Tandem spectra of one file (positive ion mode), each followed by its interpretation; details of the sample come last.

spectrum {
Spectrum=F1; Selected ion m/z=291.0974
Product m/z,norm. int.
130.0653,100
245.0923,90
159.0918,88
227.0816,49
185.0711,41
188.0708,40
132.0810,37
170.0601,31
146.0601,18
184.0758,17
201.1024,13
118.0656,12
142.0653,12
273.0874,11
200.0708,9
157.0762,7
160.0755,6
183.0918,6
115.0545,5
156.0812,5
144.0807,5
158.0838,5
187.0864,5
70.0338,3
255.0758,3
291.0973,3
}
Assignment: Tentatively Malonyltryptophan, O=C(O)CC(=O)NC(Cc1c[nH]c2ccccc12)C(=O)O (C14H14N2O5, [M+H]+). Class: Carboxylic acids and derivatives. CE 27.5.
Possible structures for C14H14N2O5 [M+H]+ (probability): Malonyltryptophan, O=C(O)CC(=O)NC(Cc1c[nH]c2ccccc12)C(=O)O 0.68 | other 0.32
Peaks: 115.0545 C9H7+ | 118.0656 C8H8N+ | 130.0653 C9H8N+ | 132.0810 C9H10N+ | 142.0653 C10H8N+ | 144.0807 C10H10N+ | 146.0601 C9H8NO+ | 156.0812 C11H10N+ | 157.0762 C10H9N2+ | 159.0918 C10H11N2+ | 160.0755 C10H10NO+ | 170.0601 C11H8NO+ | 183.0918 C12H11N2+ | 184.0758 C12H10NO+ | 185.0711 C11H9N2O+ | 187.0864 C11H11N2O+ | 188.0708 C11H10NO2+ | 200.0708 C12H10NO2+ | 201.1024 C12H13N2O+ | 227.0816 C13H11N2O2+ | 245.0923 C13H13N2O3+ | 273.0874 C14H13N2O4+ | 291.0973 precursor

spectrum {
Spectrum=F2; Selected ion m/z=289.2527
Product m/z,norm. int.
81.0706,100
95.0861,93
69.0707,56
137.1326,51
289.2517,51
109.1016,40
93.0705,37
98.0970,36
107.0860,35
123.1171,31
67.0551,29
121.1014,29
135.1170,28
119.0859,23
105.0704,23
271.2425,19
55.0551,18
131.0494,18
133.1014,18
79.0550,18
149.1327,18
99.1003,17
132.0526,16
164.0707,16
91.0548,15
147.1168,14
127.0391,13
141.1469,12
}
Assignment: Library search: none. No formula scored well. Losses from the precursor: H2O to 271.2425. Low-mass fragments fit 149.1327 C11H17+, 147.1168 C11H15+, 137.1326 C10H17+, 135.1170 C10H15+, 133.1014 C10H13+, 123.1171 C9H15+, 121.1014 C9H13+, 119.0859 C9H11+, 109.1016 C8H13+, 107.0860 C8H11+, 105.0704 C8H9+, 95.0861 C7H11+, 93.0705 C7H9+, 91.0548 C7H7+, 81.0706 C6H9+, 79.0550 C6H7+. Commonly read as 91.0548 (benzyl or tropylium), though other structures fit. CE 27.5.

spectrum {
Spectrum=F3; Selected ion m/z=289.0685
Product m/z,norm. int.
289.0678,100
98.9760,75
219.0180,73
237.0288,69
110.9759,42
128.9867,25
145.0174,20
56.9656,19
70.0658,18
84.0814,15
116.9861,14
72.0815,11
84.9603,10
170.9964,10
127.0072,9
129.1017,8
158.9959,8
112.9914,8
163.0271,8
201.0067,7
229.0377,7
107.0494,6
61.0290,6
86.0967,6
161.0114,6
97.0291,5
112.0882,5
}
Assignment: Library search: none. No formula scored well. Low-mass fragments fit 107.0494 C7H7O+, 97.0291 C5H5O2+, 86.0967 C5H12N+, 84.0814 C5H10N+, 72.0815 C4H10N+, 70.0658 C4H8N+, 61.0290 C2H5O2+. Commonly read as 84.0814 (lysine or pipecolate immonium), 70.0658 (proline immonium), though other structures fit. CE 27.5.

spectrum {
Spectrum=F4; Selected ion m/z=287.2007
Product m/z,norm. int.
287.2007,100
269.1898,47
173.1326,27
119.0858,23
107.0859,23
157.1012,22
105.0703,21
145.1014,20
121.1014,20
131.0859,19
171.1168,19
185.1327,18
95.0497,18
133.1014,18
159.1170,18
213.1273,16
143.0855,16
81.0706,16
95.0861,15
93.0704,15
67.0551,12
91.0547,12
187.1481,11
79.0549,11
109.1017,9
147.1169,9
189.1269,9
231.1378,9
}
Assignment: Ion formula C19H27O2+; adduct and structure open. CE 27.5.
Peaks: 67.0551 C5H7+ | 79.0549 C6H7+ | 81.0706 C6H9+ | 91.0547 C7H7+ | 93.0704 C7H9+ | 95.0497 C6H7O+ | 95.0861 C7H11+ | 105.0703 C8H9+ | 107.0859 C8H11+ | 109.1017 C8H13+ | 119.0858 C9H11+ | 121.1014 C9H13+ | 131.0859 C10H11+ | 133.1014 C10H13+ | 143.0855 C11H11+ | 145.1014 C11H13+ | 147.1169 C11H15+ | 157.1012 C12H13+ | 159.1170 C12H15+ | 171.1168 C13H15+ | 173.1326 C13H17+ | 185.1327 C14H17+ | 187.1481 C14H19+ | 213.1273 C15H17O+ | 231.1378 C15H19O2+ | 287.2007 precursor

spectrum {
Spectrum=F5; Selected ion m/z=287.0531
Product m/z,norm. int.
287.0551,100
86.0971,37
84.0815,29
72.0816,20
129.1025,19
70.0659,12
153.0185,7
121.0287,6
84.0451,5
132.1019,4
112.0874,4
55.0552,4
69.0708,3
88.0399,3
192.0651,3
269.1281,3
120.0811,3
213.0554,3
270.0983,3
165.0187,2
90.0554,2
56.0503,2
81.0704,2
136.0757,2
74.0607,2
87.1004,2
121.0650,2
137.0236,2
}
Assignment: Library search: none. No formula scored well. Low-mass fragments fit 136.0757 C8H10NO+, 132.1019 C6H14NO2+, 129.1025 C6H13N2O+, 112.0874 C5H10N3+, 90.0554 C3H8NO2+, 88.0399 C3H6NO2+, 86.0971 C5H12N+, 84.0815 C5H10N+, 84.0451 C4H6NO+, 81.0704 C6H9+. Commonly read as 86.0971 (leucine or isoleucine immonium), 84.0815 (lysine or pipecolate immonium), though other structures fit. CE 27.5.

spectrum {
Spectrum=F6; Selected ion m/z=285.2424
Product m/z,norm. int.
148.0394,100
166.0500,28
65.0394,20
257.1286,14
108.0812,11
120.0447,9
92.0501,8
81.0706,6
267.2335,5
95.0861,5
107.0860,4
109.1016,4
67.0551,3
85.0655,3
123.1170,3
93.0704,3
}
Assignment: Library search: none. No formula scored well. Low-mass fragments fit 81.0706 C6H9+. CE 27.5.

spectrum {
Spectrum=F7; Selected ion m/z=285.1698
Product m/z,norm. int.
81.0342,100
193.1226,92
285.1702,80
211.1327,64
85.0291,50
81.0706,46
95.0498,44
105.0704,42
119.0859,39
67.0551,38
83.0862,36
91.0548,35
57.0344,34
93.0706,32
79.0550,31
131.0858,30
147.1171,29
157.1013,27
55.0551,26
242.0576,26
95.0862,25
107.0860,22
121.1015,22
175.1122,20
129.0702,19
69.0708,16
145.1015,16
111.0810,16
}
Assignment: Ion C15H25O5+, likely [M+H]+ of C15H24O5; structure open. Class: Fatty Acyls. CE 27.5.
Possible structures for C15H24O5 [M+H]+ (probability): O=C(CCCCCCCc1ccco1)OCC(O)CO (in silico) 0.11 | CCC=CCC1C(=O)CCC1CC(=O)OCC(O)CO 0.10 | other 0.79
Peaks: 55.0551 C4H7+ | 57.0344 C3H5O+ | 67.0551 C5H7+ | 69.0708 C5H9+ | 79.0550 C6H7+ | 81.0342 C5H5O+ | 81.0706 C6H9+ | 83.0862 C6H11+ | 85.0291 C4H5O2+ | 91.0548 C7H7+ | 93.0706 C7H9+ | 95.0498 C6H7O+ | 95.0862 C7H11+ | 105.0704 C8H9+ | 107.0860 C8H11+ | 111.0810 C7H11O+ | 119.0859 C9H11+ | 121.1015 C9H13+ | 129.0702 C10H9+ | 131.0858 C10H11+ | 145.1015 C11H13+ | 147.1171 C11H15+ | 157.1013 C12H13+ | 175.1122 C12H15O+ | 193.1226 C12H17O2+ | 211.1327 C12H19O3+ | 285.1702 precursor

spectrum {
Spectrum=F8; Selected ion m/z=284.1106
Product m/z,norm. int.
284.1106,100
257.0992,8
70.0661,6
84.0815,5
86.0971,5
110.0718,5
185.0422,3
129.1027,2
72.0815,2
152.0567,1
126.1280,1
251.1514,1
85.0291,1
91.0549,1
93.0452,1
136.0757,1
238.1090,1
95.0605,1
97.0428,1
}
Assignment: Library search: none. No formula scored well. Low-mass fragments fit 129.1027 C6H13N2O+, 126.1280 C8H16N+, 110.0718 C5H8N3+, 95.0605 C5H7N2+, 93.0452 C5H5N2+, 91.0549 C7H7+, 86.0971 C5H12N+, 85.0291 C4H5O2+, 84.0815 C5H10N+, 72.0815 C4H10N+. Commonly read as 110.0718 (histidine immonium), 86.0971 (leucine or isoleucine immonium), 84.0815 (lysine or pipecolate immonium), though other structures fit. CE 27.5.

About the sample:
Species named by the depositors: Sedum alfredii
Instrument: Q Exactive
Data set: Reference metabolome of Sedum alfredii, several tissues, redundant spectra removed
